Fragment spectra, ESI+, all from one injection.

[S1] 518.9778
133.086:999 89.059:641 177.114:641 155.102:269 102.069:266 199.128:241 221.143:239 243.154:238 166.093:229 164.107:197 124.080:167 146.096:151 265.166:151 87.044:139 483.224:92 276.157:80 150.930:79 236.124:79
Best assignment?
By mass alone: 146.096 C10H12N+, 89.059 C4H9O2+, 87.044 C4H7O2+. Often a marker: 89.059 (polyethylene glycol unit); isomers are possible. No confident formula. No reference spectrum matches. Retention 3.8 min.

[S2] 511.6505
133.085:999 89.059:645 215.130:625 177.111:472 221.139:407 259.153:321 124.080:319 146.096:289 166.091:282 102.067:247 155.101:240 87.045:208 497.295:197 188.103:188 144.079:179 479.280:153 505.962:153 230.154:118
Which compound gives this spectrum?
By mass alone: 146.096 C10H12N+, 87.045 C4H7O2+. No confident formula. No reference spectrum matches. Retention 3.8 min.

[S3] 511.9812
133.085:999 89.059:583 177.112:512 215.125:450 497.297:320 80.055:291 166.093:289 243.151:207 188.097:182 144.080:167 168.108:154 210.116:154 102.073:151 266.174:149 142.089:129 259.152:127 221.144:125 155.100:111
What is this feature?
Tentative composition C19H20Br2N3O4+. Retention 3.8 min.

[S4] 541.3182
215.129:999[C11H19O4+] 133.086:262 216.136:169 166.089:148 303.180:142[C15H27O6+] 523.317:132 298.170:131 89.058:122 524.318:121 177.117:119 533.987:112 190.127:104 241.140:99 144.075:92 259.155:87[C13H23O5+] 533.658:87 435.258:85[C21H39O9+] 251.084:82
What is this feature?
Tentative composition C25H49O12+. This scan alone may not settle the call. Confidence 0.72. Retention 3.8 min.
Chance of each structure for C25H48O12 [M+H]+: O=C(O)CCCCCCCC(=O)OCCOCCOCCOCCOCCOCCOCCOCCO (in silico): 12% | none of these: 88%

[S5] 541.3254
215.129:999[C11H19O4+] 133.086:689 89.060:590[C4H9O2+] 177.113:527[C8H17O4+] 523.310:291[C25H47O11+] 166.092:197 254.144:184 216.134:183 221.144:155 259.155:150[C13H23O5+] 232.131:135 479.285:134[C23H43O10+] 144.079:123 303.181:112[C15H27O6+] 102.066:110 134.089:106 188.106:106 175.096:103[C8H15O4+]
Identity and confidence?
Tentative composition C25H49O12+. This scan alone may not settle the call. Confidence 0.62. Retention 3.8 min.
Chance of each structure for C25H48O12 [M+H]+: O=C(O)CCCCCCCC(=O)OCCOCCOCCOCCOCCOCCOCCOCCO (in silico): 10% | none of these: 90%

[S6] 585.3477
215.128:999[C11H19O4+] 133.086:290 303.181:253[C15H27O6+] 567.340:219[C27H51O12+] 89.060:187[C4H9O2+] 216.132:138 579.661:136 177.111:135 347.204:134 241.145:131 131.068:106 582.997:98 568.340:94 435.261:88[C21H39O9+] 259.153:83[C13H23O5+] 391.230:73 125.095:72 337.211:69
Identity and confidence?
Tentative composition C27H53O13+. This scan alone may not settle the call. Confidence 0.73. Retention 3.9 min.
Chance of each structure for C27H52O13 [M+H]+: C#CCOCCOCCOCCOCCOCCOCCOCCOCCOCCOCCOCCOCCO: 24% | none of these: 76%

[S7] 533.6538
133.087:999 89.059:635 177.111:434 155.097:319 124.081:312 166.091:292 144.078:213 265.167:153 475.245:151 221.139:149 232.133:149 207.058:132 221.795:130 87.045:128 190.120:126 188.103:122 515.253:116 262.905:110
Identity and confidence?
By mass alone: 87.045 C4H7O2+. No confident formula. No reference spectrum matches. Retention 3.8 min.

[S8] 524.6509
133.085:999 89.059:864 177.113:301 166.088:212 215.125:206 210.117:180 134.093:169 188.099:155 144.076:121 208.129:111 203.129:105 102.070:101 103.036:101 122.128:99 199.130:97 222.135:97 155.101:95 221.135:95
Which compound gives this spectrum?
By mass alone: 144.076 C5H10N3O2+, 89.059 C4H9O2+. Often a marker: 89.059 (polyethylene glycol unit); isomers are possible. No confident formula. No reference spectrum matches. Retention 3.8 min.

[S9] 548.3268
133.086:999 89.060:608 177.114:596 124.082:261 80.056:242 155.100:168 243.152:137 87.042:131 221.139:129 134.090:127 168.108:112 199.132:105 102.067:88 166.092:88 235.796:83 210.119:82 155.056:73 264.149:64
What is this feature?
By mass alone: 89.060 C4H9O2+. Often a marker: 89.060 (polyethylene glycol unit); isomers are possible. No confident formula. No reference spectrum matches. Retention 3.9 min.

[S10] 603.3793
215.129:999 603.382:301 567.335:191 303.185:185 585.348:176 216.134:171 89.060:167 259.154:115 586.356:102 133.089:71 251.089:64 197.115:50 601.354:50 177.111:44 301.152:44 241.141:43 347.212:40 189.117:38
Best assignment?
Neutral losses: NH3 to 586.356. By mass alone: 89.060 C4H9O2+. Often a marker: 89.060 (polyethylene glycol unit); isomers are possible. No confident formula. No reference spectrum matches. Retention 3.9 min.

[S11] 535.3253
89.059:999 133.086:856 177.114:525 533.257:448 221.140:257 199.124:250 146.094:220 144.077:170 175.093:167 166.089:162 102.068:153 168.107:141 131.070:106[C6H11O3+] 533.626:90 111.071:88 227.121:83 155.100:77 415.258:74
Identity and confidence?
Tentative composition C30H47O8+. This scan alone may not settle the call. Confidence 0.76. Retention 3.9 min.

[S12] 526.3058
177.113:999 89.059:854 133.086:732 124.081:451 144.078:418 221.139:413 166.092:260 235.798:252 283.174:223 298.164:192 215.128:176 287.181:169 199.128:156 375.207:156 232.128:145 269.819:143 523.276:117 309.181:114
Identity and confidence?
By mass alone: 89.059 C4H9O2+. Often a marker: 89.059 (polyethylene glycol unit); isomers are possible. No confident formula. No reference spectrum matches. Retention 3.8 min.

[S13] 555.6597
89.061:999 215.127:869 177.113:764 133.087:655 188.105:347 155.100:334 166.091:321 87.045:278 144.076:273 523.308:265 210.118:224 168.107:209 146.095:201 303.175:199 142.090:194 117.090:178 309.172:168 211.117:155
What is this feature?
By mass alone: 144.076 C5H10N3O2+, 87.045 C4H7O2+. No confident formula. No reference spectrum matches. Retention 3.9 min.

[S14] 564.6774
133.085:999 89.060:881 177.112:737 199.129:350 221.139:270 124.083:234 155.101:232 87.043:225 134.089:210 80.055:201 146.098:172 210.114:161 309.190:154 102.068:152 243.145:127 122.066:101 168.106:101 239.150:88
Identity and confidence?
By mass alone: 89.060 C4H9O2+, 87.043 C4H7O2+. Often a marker: 89.060 (polyethylene glycol unit); isomers are possible. No confident formula. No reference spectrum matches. Retention 3.9 min.

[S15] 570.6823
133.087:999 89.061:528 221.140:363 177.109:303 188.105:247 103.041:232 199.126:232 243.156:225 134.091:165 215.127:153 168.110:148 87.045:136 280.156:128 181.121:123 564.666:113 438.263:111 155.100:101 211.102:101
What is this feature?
By mass alone: 87.045 C4H7O2+. No confident formula. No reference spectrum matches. Retention 3.9 min.

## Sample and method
Species: Homo sapiens
Acquired on: maXis impact HD
This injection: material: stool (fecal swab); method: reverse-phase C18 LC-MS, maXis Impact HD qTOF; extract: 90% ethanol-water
Study: American Gut Phase 1 - Metabolomics
Tags: human, stool, fecal, metabolome
